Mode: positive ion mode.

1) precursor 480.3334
85.0273/36
91.0537/32 <C7H7+>
105.0700/34 <C8H9+>
119.0868/40
133.1004/32 <C10H13+>
203.1802/61 <C15H23+>
269.2262/57 <C20H29+>
269.2373/36
287.2364/100 <C20H31O+>
311.2587/36 <C19H35O3+>
Assignment: Likely formula C27H42O6 ([M+NH4]+, ion C27H46NO6+). Confidence 0.83. Retention 10.5 min.
Candidates for C27H42O6 [M+NH4]+, with the chance of each: C=C(COCC(O)COC(=O)CCCC=CCC=CCC=CCC=CCCCCC)C(=O)O 20%; other 80%

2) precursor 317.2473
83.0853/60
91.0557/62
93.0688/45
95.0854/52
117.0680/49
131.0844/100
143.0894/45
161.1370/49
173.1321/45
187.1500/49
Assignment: Composition C21H33O2+; not identified further. Retention 10.2 min.

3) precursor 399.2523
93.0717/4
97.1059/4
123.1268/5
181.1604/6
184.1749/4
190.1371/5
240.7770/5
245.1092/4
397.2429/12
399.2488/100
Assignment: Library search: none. No confident formula. Retention 10.0 min.

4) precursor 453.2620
81.0698/11 <C6H9+>
93.0699/15 <C7H9+>
95.0856/15 <C7H11+>
105.0697/16 <C8H9+>
119.0861/12 <C9H11+>
153.0182/40 <C7H5O4+>
205.0492/100 <C11H9O4+>
231.0654/24 <C13H11O4+>
435.2519/53 <C28H35O4+ (H2O lost)>
436.2544/18
Assignment: Likely formula C28H36O5 ([M+H]+, ion C28H37O5+). Confidence 0.81. Retention 10.2 min.

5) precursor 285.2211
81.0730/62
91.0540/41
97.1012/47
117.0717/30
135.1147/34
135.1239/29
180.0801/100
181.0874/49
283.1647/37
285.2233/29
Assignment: Ion formula probably C20H29O+. Much of the strong signal is not assigned to this ion. Retention 10.7 min.

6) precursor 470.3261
46.0648/100 <C2H8N+>
95.0851/23 <C7H11+>
105.0692/29 <C8H9+>
131.0855/29 <C10H11+>
139.0380/40 <C7H7O3+>
153.0542/36 <C8H9O3+>
165.0160/32
167.0339/65 <C8H7O4+>
193.0474/32
425.2680/45 <C27H37O4+ (C2H7N lost)>
Assignment: Ion formula probably C29H44NO4+. Confidence 0.59. Retention 9.4 min.

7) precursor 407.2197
91.0531/28
95.0858/27 <C7H11+>
117.0701/25 <C9H9+>
129.0697/27 <C10H9+>
131.0854/30 <C10H11+>
139.0385/38 <C7H7O3+>
143.0871/25
153.0178/100 <C7H5O4+>
157.0986/21
197.1317/23 <C15H17+>
Assignment: Ion formula probably C26H31O4+. Confidence 0.68. Retention 9.0 min.

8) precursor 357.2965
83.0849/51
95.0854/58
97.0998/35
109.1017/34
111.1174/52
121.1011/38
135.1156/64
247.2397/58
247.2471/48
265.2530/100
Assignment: Likely formula C21H40O4 ([M+H]+, ion C21H41O4+). Retention 9.8 min.

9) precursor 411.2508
91.0540/20 <C7H7+>
93.0706/19 <C7H9+>
131.0860/23 <C10H11+>
139.0392/39 <C7H7O3+>
145.1017/17 <C11H13+>
153.0180/100 <C7H5O4+>
165.0548/23 <C9H9O3+>
241.1976/14
243.2100/18 <C18H27+>
411.2529/13 <C26H35O4+ (precursor)>
Assignment: [M+H]+ of C26H34O4; a weak lead is CCC=CCC=CCC=CCC=CCC=CCCCC(=O)c1c(O)cc(O)cc1O or something close to it. Confidence 0.52. Retention 10.1 min.
Candidates, with the chance of each: CCC=CCC=CCC=CCC=CCC=CCCCC(=O)c1c(O)cc(O)cc1O as [M+H]+ 43%; CCCC(O)CC=CCC=CCC=CCC=CCCCC(=O)c1c(O)cc(O)cc1O as [M+H-H2O]+ 3%; other 54%

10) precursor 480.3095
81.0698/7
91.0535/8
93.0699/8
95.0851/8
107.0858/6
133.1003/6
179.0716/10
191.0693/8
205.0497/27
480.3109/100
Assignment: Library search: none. No confident formula. Small ions: 133.1003 C10H13+, 107.0858 C8H11+, 95.0851 C7H11+, 93.0699 C7H9+, 91.0535 C7H7+, 81.0698 C6H9+. Commonly read as 91.0535 (benzyl or tropylium), though other structures fit. Retention 9.3 min.

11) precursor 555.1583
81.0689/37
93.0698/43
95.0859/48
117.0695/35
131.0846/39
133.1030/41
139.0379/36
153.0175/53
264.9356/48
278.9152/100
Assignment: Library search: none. No confident formula. Small ions: 131.0846 C10H11+, 117.0695 C9H9+, 95.0859 C7H11+, 93.0698 C7H9+. Retention 10.3 min.

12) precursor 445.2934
85.0285/100 <C4H5O2+>
93.0717/10
103.0407/22
107.0857/11 <C8H11+>
141.0550/80 <C7H9O3+>
189.1736/9
213.0746/8 <C10H13O5+>
222.0314/8
269.2250/8 <C20H29+>
306.2751/12
Assignment: Ion formula probably C27H41O5+. Confidence 0.83. Retention 10.5 min.
Candidates for C27H40O5 [M+H]+, with the chance of each: CCOC1=CC(=O)OC2(CCC3(C)C(CCC4C3CCC3(C)C(OC(C)=O)CCC43)C2)C1 19%; C=C(CO)C(=O)OCC(COC=O)CC1CCC(c2ccc(CCCC(C)C)cc2)CC1 6%; other 75%

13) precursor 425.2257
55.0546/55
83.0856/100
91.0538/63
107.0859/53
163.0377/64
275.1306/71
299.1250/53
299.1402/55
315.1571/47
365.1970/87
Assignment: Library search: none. No confident formula. Small ions: 107.0859 C8H11+, 91.0538 C7H7+, 83.0856 C6H11+, 55.0546 C4H7+. Commonly read as 91.0538 (benzyl or tropylium), though other structures fit. Retention 10.3 min.

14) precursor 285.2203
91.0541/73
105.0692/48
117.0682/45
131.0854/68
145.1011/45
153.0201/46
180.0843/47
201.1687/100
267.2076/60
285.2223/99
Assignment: Composition C20H29O+; not identified further. Much of the strong signal is not assigned to this ion. Retention 9.9 min.

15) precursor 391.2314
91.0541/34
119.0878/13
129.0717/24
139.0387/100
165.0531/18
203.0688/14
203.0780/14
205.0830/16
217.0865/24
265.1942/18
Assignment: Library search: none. No confident formula. Small ions: 91.0541 C7H7+. Commonly read as 91.0541 (benzyl or tropylium), though other structures fit. Retention 9.9 min.

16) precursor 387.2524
81.0697/18 <C6H9+>
95.0852/23 <C7H11+>
107.0860/8 <C8H11+>
109.1016/10 <C8H13+>
135.1158/9 <C10H15+>
139.0390/22 <C7H7O3+>
153.0180/100 <C7H5O4+>
154.0212/11
165.0532/8
181.0492/10 <C9H9O4+>
Assignment: Likely formula C24H34O4 ([M+H]+, ion C24H35O4+). Confidence 0.81. Retention 10.7 min.
Candidates for C24H34O4 [M+H]+, with the chance of each: Moniliferanone C, CCC=CCC=CCC=CCCCCCCCC(=O)c1c(O)cc(O)cc1O 48%; other 52%

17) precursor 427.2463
91.0539/22 <C7H7+>
117.0708/17 <C9H9+>
129.0697/20 <C10H9+>
131.0849/29 <C10H11+>
139.0388/58 <C7H7O3+>
143.0869/16
145.1006/22 <C11H13+>
153.0184/100 <C7H5O4+>
165.0542/44 <C9H9O3+>
181.0488/22 <C9H9O4+>
Assignment: Likely formula C26H34O5 ([M+H]+, ion C26H35O5+). Confidence 0.80. Retention 9.3 min.

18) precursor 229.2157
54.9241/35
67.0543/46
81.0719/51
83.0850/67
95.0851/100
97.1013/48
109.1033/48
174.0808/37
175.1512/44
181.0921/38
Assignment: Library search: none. No confident formula. Small ions: 97.1013 C7H13+, 83.0850 C6H11+. Retention 10.3 min.

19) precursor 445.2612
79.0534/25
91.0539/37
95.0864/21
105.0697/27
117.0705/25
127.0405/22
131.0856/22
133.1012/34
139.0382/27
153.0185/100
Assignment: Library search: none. No confident formula. Small ions: 133.1012 C10H13+, 131.0856 C10H11+, 117.0705 C9H9+, 105.0697 C8H9+, 91.0539 C7H7+, 79.0534 C6H7+. Commonly read as 91.0539 (benzyl or tropylium), though other structures fit. Retention 9.5 min.

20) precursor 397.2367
79.0539/12 <C6H7+>
91.0542/15 <C7H7+>
93.0697/13 <C7H9+>
95.0866/13
105.0701/17 <C8H9+>
119.0850/15 <C9H11+>
133.1013/11 <C10H13+>
139.0390/21 <C7H7O3+>
153.0182/100 <C7H5O4+>
165.0561/10
Assignment: Likely formula C25H32O4 ([M+H]+, ion C25H33O4+). Confidence 0.80. Retention 10.5 min.
Candidates for C25H32O4 [M+H]+, with the chance of each: CCC=CCC=CCC=CCC=CCC=CCCC(=O)c1c(O)cc(O)cc1O (in silico) 18%; other 82%

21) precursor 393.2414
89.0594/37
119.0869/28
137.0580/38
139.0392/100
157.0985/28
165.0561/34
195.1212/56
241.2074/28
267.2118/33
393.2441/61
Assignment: Composition C26H33O3+; not identified further. Another ion of the same compound would help confirm this. Retention 10.6 min.

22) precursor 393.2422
139.0387/100 <C7H7O3+>
140.0422/11
145.1001/10
165.0543/21 <C9H9O3+>
171.1169/18 <C13H15+>
191.0708/11 <C11H11O3+>
203.0725/10
225.1673/10
267.2119/13 <C20H27+>
391.2440/17
Assignment: Ion formula probably C26H33O3+. Another ion of the same compound would help confirm this. Confidence 0.83. Retention 9.9 min.

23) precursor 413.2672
91.0542/15 <C7H7+>
93.0698/15 <C7H9+>
105.0710/17
131.0858/15 <C10H11+>
139.0388/48 <C7H7O3+>
145.1008/13 <C11H13+>
153.0180/100 <C7H5O4+>
165.0543/22 <C9H9O3+>
243.2103/27 <C18H27+>
411.2515/16
Assignment: [M+H]+ of C26H36O4; a weak lead is Moniliferanone B, CCCCCC=CCC=CCC=CCC=CCCCC(=O)c1c(O)cc(O)cc1O or something close to it. Confidence 0.52. Retention 10.1 min.
Candidates for C26H36O4 [M+H]+, with the chance of each: Moniliferanone B, CCCCCC=CCC=CCC=CCC=CCCCC(=O)c1c(O)cc(O)cc1O 41%; other 59%

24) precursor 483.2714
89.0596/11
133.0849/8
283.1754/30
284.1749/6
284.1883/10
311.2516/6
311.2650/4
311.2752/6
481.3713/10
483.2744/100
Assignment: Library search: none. No confident formula. Small ions: 89.0596 C4H9O2+. Commonly read as 89.0596 (polyethylene glycol unit), though other structures fit. Retention 10.3 min.

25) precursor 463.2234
81.0685/32
91.0533/48 <C7H7+>
93.0706/32 <C7H9+>
95.0863/40 <C7H11+>
117.0694/27 <C9H9+>
119.0852/55 <C9H11+>
153.0175/32 <C7H5O4+>
172.9999/74 <C7H6ClO3+>
186.9785/100 <C7H4ClO4+>
243.2122/39
Assignment: Likely formula C26H35ClO5 ([M+H]+, ion C26H36ClO5+). Confidence 0.82. Retention 10.1 min.
Candidates for C26H35ClO5 [M+H]+, with the chance of each: CCCC(O)CC=CCC=CCC=CCC=CCCCC(=O)c1c(O)cc(O)c(Cl)c1O (in silico) 19%; other 81%

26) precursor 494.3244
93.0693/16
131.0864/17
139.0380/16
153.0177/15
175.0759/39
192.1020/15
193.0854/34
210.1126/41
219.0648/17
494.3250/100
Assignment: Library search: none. No confident formula. Small ions: 93.0693 C7H9+. Retention 9.4 min.

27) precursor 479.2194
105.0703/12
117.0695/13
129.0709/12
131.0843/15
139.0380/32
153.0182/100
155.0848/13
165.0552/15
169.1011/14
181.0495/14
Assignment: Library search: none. No confident formula. Small ions: 169.1011 C13H13+, 155.0848 C12H11+, 117.0695 C9H9+, 105.0703 C8H9+. Retention 9.5 min.

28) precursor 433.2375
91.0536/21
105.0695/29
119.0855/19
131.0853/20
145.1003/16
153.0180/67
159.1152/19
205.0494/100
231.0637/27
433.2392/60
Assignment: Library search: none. No confident formula. Small ions: 145.1003 C11H13+, 131.0853 C10H11+, 119.0855 C9H11+, 105.0695 C8H9+, 91.0536 C7H7+. Commonly read as 91.0536 (benzyl or tropylium), though other structures fit. Retention 10.2 min.

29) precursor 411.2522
67.0539/35 <C5H7+>
79.0540/31 <C6H7+>
81.0696/33 <C6H9+>
91.0541/38 <C7H7+>
93.0697/33 <C7H9+>
95.0855/24 <C7H11+>
105.0700/21 <C8H9+>
107.0858/16 <C8H11+>
139.0388/32 <C7H7O3+>
153.0179/100 <C7H5O4+>
Assignment: [M+H]+ of C26H34O4; a weak lead is CCC=CCC=CCC=CCC=CCC=CCCCC(=O)c1c(O)cc(O)cc1O or something close to it. Confidence 0.52. Retention 10.7 min.
Candidates, with the chance of each: CCC=CCC=CCC=CCC=CCC=CCCCC(=O)c1c(O)cc(O)cc1O as [M+H]+ 30%; CCCC(O)CC=CCC=CCC=CCC=CCCCC(=O)c1c(O)cc(O)cc1O as [M+H-H2O]+ 3%; other 67%

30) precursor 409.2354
91.0540/20 <C7H7+>
105.0696/17 <C8H9+>
117.0700/28 <C9H9+>
131.0855/31 <C10H11+>
139.0390/38 <C7H7O3+>
143.0841/17
153.0178/100 <C7H5O4+>
165.0548/21 <C9H9O3+>
239.1795/23 <C18H23+>
241.1937/16 <C18H25+>
Assignment: Ion formula probably C26H33O4+. Confidence 0.65. Retention 9.1 min.

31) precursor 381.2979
81.0701/40 <C6H9+>
93.0701/53 <C7H9+>
95.0853/59 <C7H11+>
107.0854/28 <C8H11+>
109.1021/36
121.1001/41
145.1008/24 <C11H13+>
271.2437/24
289.2513/100 <C20H33O+ (C3H8O3 lost)>
290.2523/25
Assignment: Likely formula C23H40O4 ([M+H]+, ion C23H41O4+). Confidence 0.93. Retention 9.8 min.

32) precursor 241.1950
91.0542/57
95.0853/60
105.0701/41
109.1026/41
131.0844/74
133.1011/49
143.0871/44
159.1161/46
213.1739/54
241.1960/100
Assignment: Composition C18H25+; not identified further. Retention 10.7 min.

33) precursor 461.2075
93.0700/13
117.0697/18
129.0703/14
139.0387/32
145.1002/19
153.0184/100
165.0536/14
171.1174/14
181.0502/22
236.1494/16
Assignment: Likely metal adduct ion. Confidence 0.51. Retention 9.5 min.

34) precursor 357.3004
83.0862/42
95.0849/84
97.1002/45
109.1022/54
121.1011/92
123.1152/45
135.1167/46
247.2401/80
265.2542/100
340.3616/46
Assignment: Composition C21H41O4+; not identified further. A better scan would help confirm this. Retention 9.5 min.

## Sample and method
Source: Dictyotales
Acquired on: UHPLC-ESI-MS qTof
Preparation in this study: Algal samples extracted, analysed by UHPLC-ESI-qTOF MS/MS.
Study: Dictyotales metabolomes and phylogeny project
